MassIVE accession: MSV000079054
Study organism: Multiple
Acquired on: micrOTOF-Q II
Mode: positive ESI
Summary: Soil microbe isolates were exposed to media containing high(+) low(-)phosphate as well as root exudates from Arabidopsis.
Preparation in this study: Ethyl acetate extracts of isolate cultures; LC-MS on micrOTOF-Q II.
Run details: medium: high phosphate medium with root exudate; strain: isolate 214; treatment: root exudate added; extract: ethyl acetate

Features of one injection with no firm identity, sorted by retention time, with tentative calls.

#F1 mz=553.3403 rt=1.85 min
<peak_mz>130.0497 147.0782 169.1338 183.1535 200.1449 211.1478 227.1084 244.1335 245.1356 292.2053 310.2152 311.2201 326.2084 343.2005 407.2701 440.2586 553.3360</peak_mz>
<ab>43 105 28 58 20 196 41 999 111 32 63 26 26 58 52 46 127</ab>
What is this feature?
Tentatively CC(C)CC(N)C(=O)N1CCCC1C(=O)NC(C(=O)N1CCCC1C(=O)NC(CCC(N)=O)C(=O)O)C(C)C or a related isomer (C26H44N6O7, [M+H]+).
Possible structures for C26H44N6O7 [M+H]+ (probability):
CC(C)CC(N)C(=O)N1CCCC1C(=O)NC(C(=O)N1CCCC1C(=O)NC(CCC(N)=O)C(=O)O)C(C)C 0.53
CCC(C)C(N)C(=O)N1CCCC1C(=O)NC(C(=O)N1CCCC1C(=O)NC(CCC(N)=O)C(=O)O)C(C)C (in silico) 0.07
other 0.40

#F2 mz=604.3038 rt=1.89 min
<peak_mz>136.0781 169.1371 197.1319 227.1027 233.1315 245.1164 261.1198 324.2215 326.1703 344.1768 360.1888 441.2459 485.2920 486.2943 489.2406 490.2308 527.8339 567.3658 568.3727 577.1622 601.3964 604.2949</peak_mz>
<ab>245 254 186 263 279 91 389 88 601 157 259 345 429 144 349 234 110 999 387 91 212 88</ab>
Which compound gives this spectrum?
Best ion formula, uncertain: C29H42N5O9+. A better scan would help confirm this.

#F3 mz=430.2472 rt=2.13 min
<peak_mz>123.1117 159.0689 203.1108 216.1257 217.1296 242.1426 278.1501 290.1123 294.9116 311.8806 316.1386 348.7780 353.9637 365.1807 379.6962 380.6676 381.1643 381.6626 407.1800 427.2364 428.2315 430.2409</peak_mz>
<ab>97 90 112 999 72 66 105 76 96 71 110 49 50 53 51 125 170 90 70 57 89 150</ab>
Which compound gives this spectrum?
Composition C21H36NO8+; not identified further. A better scan would help confirm this. Some main peaks are unassigned, so the spectrum may be mixed.

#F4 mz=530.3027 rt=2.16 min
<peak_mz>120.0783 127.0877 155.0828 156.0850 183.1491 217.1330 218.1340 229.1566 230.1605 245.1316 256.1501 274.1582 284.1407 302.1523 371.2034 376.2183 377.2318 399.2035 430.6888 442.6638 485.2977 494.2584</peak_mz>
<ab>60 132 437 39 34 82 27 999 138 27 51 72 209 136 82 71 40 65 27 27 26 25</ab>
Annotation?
Tentatively CCC(C)C(NC(=O)C1CCCN1C(=O)CNC(=O)C1CCCN1C(=O)C(N)Cc1ccccc1)C(=O)O or a related isomer (C27H39N5O6, [M+H]+). Likely class: Polypeptides.
Possible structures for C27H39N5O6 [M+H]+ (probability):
CCC(C)C(NC(=O)C1CCCN1C(=O)CNC(=O)C1CCCN1C(=O)C(N)Cc1ccccc1)C(=O)O 0.36
CC(C)CC(NC(=O)C1CCCN1C(=O)CNC(=O)C1CCCN1C(=O)C(N)Cc1ccccc1)C(=O)O (in silico) 0.08
CCC(C)C(NC(=O)C1CCCN1C(=O)C(Cc1ccccc1)NC(=O)C1CCCN1C(=O)CN)C(=O)O 0.04
other 0.52

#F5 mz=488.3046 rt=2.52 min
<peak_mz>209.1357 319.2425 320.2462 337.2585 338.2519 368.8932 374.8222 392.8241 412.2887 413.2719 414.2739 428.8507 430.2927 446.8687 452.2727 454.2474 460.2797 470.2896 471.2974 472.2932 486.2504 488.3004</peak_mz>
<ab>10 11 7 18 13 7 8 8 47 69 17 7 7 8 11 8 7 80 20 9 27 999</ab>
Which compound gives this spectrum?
Tentatively glycocholic acid, CC(CCC(=O)NCC(=O)O)C1CCC2C3C(O)CC4CC(O)CCC4(C)C3CC(O)C12C (C26H43NO6, [M+Na]+). Likely class: Steroids and steroid derivatives.
Possible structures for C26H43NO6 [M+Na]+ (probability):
glycocholic acid, CC(CCC(=O)NCC(=O)O)C1CCC2C3C(O)CC4CC(O)CCC4(C)C3CC(O)C12C 0.60
CC(CCC(=O)NCC(=O)O)C1CCC2C3(O)CCC4CC(O)CCC4(C)C3CC(O)C12C 0.04
other 0.36

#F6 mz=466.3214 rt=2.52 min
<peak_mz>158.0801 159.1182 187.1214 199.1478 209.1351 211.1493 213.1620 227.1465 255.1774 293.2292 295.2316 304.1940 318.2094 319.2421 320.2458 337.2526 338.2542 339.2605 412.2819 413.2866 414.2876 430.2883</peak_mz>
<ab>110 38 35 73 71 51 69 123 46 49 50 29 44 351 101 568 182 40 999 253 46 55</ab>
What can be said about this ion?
Tentatively glycocholic acid, CC(CCC(=O)NCC(=O)O)C1CCC2C3C(O)CC4CC(O)CCC4(C)C3CC(O)C12C (C26H43NO6, [M+H]+). Likely class: Steroids and steroid derivatives.
Possible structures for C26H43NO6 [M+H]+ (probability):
glycocholic acid, CC(CCC(=O)NCC(=O)O)C1CCC2C3C(O)CC4CC(O)CCC4(C)C3CC(O)C12C 0.56
CC(CCC(=O)NCC(=O)O)C1CCC2C3(O)CCC4CC(O)CCC4(C)C3CC(O)C12C 0.06
other 0.38

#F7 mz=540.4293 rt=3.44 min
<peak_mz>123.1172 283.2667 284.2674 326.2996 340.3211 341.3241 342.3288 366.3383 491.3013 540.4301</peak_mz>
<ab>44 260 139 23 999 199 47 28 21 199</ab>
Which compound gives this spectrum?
C31H58NO6+; most likely C31H57NO6 as [M+H]+. No structure assigned. Likely class: Fatty Acyls.
Possible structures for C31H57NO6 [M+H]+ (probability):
CCCCCCCCCCCCCCCC(=O)OCCN1C(C)(C)CC(OC(=O)CCC(=O)O)CC1(C)C (in silico) 0.23
other 0.77

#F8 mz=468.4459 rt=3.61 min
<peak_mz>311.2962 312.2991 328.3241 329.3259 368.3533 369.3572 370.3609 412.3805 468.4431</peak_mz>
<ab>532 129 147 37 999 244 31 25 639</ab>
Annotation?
Best ion formula, uncertain: C29H58NO3+. A better scan would help confirm this.
Possible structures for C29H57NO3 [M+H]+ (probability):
CCCCCCCCCCCCCCCCCC(=O)OCCN1C(C)(C)CC(O)CC1(C)C 0.47
other 0.53

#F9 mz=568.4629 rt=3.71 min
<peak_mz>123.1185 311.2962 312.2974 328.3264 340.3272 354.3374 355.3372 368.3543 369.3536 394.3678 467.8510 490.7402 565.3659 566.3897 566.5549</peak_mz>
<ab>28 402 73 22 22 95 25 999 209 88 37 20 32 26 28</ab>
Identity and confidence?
C33H62NO6+; most likely C33H61NO6 as [M+H]+. No structure assigned.
Possible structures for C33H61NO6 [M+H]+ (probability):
CCCCCCCCCCCCCCCCCC(=O)OCCN1C(C)(C)CC(OC(=O)CCC(=O)O)CC1(C)C (in silico) 0.22
other 0.78

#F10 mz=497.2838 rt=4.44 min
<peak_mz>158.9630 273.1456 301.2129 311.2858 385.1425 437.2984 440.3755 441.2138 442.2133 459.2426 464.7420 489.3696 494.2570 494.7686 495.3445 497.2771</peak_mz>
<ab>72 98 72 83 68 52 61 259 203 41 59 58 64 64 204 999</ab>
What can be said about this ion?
Composition C28H43NaO4P+; not identified further. This ion alone may not settle the call.

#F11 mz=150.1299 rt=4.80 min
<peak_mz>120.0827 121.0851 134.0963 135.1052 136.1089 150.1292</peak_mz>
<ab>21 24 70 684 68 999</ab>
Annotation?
Best ion formula, uncertain: C10H16N+.

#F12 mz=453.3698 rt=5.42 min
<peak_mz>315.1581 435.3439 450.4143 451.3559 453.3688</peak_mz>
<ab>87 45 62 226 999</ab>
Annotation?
Best ion formula, uncertain: C29H50NaO2+.

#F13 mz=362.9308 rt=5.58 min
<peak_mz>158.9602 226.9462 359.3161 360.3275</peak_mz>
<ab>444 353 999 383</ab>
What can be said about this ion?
Likely inorganic or metal-containing ion. A better scan would help confirm this.

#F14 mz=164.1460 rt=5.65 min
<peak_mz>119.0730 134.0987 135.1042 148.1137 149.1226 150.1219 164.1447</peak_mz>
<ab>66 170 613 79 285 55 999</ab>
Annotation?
C11H18N+; most likely C11H17N as [M+H]+. No structure assigned.

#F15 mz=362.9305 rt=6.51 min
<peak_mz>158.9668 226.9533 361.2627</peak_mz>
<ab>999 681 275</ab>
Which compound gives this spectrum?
Likely inorganic or metal-containing ion. A better scan would help confirm this.

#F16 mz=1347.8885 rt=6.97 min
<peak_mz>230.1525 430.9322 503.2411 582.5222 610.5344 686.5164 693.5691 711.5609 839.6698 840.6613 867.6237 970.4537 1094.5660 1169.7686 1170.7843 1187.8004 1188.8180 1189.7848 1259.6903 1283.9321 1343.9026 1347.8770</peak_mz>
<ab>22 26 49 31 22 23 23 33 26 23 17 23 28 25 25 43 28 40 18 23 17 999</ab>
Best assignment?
Best ion formula, uncertain: C84H126NaO8P2+. This ion alone may not settle the call.

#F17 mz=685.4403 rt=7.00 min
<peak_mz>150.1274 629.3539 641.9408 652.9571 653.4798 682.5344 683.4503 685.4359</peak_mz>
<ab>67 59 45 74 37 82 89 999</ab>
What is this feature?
Best ion formula, uncertain: C42H63NaO4P+. This ion alone may not settle the call.

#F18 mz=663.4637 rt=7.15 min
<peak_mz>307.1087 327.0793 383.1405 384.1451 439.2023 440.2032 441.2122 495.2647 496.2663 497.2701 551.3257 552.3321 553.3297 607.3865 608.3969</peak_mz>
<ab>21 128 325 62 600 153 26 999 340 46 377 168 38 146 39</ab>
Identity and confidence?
[M+H]+ of C42H63O4P, probably Tris(2,4-di-tert-butylphenyl)phosphate, CC(C)(C)c1ccc(OP(=O)(Oc2ccc(C(C)(C)C)cc2C(C)(C)C)Oc2ccc(C(C)(C)C)cc2C(C)(C)C)c(C(C)(C)C)c1. Likely class: Organic phosphoric acids and derivatives.
Possible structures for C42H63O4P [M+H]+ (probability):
Tris(2,4-di-tert-butylphenyl)phosphate, CC(C)(C)c1ccc(OP(=O)(Oc2ccc(C(C)(C)C)cc2C(C)(C)C)Oc2ccc(C(C)(C)C)cc2C(C)(C)C)c(C(C)(C)C)c1 0.84
other 0.16

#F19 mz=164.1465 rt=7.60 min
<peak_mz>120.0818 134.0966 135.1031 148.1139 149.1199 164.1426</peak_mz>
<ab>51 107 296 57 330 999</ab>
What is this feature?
C11H18N+; most likely C11H17N as [M+H]+. No structure assigned.
